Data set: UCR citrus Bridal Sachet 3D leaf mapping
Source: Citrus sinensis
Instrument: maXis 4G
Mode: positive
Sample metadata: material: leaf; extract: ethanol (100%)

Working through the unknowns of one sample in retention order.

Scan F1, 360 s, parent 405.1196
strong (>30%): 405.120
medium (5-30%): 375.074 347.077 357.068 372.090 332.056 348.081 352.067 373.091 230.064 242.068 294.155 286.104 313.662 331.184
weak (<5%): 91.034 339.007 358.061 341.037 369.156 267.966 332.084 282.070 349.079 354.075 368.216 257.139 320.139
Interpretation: Composition C20H21O9+; not identified further. This scan alone may not settle the call.

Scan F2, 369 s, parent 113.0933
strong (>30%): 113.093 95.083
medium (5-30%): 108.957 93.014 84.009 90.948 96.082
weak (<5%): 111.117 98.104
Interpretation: Neutral losses: H2O to 95.083.

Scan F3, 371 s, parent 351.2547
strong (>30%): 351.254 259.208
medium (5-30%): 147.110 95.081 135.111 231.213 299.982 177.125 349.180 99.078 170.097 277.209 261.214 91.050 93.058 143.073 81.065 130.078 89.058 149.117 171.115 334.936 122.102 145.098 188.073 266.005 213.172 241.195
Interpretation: Composition C21H35O4+; not identified further. This scan alone may not settle the call. Much of the strong signal is not assigned to this ion.

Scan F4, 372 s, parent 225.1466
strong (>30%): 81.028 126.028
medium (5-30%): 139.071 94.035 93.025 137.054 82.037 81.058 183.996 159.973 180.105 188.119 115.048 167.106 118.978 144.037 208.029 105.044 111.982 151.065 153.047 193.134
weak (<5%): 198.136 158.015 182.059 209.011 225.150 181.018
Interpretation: Composition C11H22NaO3+; not identified further. This ion alone may not settle the call. Much of the strong signal is not assigned to this ion.

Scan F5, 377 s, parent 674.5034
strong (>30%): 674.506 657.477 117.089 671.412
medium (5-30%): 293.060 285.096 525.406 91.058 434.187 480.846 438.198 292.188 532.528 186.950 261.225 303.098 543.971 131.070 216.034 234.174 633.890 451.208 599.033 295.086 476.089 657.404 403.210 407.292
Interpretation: Tentative composition C33H72NO12+. This ion alone may not settle the call. Much of the strong signal is not assigned to this ion.

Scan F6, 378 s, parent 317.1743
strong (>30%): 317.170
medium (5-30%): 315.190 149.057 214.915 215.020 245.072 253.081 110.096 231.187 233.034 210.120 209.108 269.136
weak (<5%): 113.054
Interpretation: Tentative composition C17H26NaO4+. This scan alone may not settle the call.

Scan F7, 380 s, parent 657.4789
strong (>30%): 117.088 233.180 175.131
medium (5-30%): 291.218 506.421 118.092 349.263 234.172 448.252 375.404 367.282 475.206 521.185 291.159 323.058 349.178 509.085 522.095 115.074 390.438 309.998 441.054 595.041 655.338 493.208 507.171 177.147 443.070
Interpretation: Composition C33H69O12+; not identified further. This scan alone may not settle the call. Much of the strong signal is not assigned to this ion.

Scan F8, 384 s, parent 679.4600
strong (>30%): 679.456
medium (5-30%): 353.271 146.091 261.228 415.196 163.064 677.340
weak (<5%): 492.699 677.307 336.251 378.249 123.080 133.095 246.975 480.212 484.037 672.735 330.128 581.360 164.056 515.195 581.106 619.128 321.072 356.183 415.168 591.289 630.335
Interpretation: Tentative composition C33H68NaO12+. This ion alone may not settle the call.

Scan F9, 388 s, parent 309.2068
strong (>30%): 291.195 [C18H27O3+ loss of H2O]
medium (5-30%): 223.132 [C13H19O3+ loss of C5H10O] 292.198 189.108 309.206 [C18H29O4+ precursor]
weak (<5%): 97.097 131.080 263.202 [C17H27O2+ loss of CH2O2] 273.184 [C18H25O2+ loss of 2 H2O] 293.207 107.078 224.142 125.092 93.067 105.065 97.025 175.113 119.082 179.030 81.066
Interpretation: Likely formula C18H28O4 ([M+H]+, ion C18H29O4+). (p = 0.72)

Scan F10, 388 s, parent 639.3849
strong (>30%): 331.189 332.197
medium (5-30%): 636.387 578.883 486.283 244.027 206.260 591.525 333.197
weak (<5%): 195.079 297.158 557.213 595.281 331.871 387.253 [C24H35O4+] 462.225 470.780 145.028 [C9H5O2+] 332.935 499.124 549.148 229.073 322.113 333.163 316.061 393.032 509.840 609.239
Interpretation: Tentative composition C36H56NaO8+. (p = 0.68)

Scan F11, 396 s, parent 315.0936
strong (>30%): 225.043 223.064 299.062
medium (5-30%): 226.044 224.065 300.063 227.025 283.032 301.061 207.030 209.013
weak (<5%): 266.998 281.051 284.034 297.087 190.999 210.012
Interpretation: Likely siloxane background ion. (p = 0.95)

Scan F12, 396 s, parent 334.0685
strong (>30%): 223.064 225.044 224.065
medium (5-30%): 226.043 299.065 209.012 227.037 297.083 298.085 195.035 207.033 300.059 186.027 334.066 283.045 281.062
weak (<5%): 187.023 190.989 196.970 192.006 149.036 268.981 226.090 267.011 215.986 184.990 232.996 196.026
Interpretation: Likely siloxane background ion. (p = 0.95)

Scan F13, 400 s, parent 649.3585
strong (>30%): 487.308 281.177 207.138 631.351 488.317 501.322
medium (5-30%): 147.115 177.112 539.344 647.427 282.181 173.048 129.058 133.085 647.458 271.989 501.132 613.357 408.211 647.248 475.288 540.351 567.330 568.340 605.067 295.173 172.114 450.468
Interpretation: Neutral losses: C6H10O5 to 487.308. Formula candidates: C36H49N4O7+ (score 0.11, explains 79%).

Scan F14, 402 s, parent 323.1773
strong (>30%): 161.132 [C12H17+] 323.175 [C20H23N2O2+ precursor]
medium (5-30%): 268.112 84.059 253.134 [C16H17N2O+ loss of C4H6O] 217.961
weak (<5%): 283.033 91.047 181.985 200.895 282.899 293.935 295.138 163.046 131.000 254.983 162.131 265.024 216.132 241.006 267.108 321.145 143.992 149.009 139.033 321.241 307.130 284.292
Interpretation: Likely formula C20H22N2O2 ([M+H]+, ion C20H23N2O2+). This scan alone may not settle the call. (p = 0.75).
Structure candidates for C20H22N2O2 [M+H]+, most likely first: N-[2-(4-tert-butylphenyl)ethyl]-2-cyano-4-hydroxybenzamide, CC(C)(C)c1ccc(CCNC(=O)c2ccc(O)cc2C#N)cc1: 10% | not listed: 90%

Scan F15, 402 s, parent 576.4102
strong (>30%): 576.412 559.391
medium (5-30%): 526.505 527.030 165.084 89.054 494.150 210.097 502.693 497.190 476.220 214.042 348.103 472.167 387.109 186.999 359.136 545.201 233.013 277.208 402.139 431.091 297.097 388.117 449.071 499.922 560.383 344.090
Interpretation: Composition C30H58NO9+; not identified further. This scan alone may not settle the call.

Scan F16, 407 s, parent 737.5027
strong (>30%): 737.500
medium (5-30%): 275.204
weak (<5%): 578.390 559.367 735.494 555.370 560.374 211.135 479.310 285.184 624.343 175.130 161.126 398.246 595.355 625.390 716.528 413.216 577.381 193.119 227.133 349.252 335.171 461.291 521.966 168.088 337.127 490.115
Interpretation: Tentative composition C36H74NaO13+. This ion alone may not settle the call.

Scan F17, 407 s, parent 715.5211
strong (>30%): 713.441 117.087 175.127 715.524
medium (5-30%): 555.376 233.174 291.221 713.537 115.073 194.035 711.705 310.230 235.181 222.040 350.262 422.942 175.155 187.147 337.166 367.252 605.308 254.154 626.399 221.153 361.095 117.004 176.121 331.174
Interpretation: Tentative composition C36H75O13+. This scan alone may not settle the call. Much of the strong signal is not assigned to this ion.

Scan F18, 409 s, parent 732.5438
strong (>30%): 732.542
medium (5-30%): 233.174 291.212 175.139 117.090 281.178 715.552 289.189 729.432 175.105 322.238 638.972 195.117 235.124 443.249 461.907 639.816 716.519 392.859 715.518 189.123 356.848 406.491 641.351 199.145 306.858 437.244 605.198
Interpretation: Tentative composition C36H78NO13+. This ion alone may not settle the call.

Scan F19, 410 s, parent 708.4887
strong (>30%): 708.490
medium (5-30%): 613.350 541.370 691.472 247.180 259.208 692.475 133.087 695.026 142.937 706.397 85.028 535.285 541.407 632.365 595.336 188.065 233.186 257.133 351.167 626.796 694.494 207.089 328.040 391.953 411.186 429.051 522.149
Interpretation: Composition C36H70NO12+; not identified further. This scan alone may not settle the call.
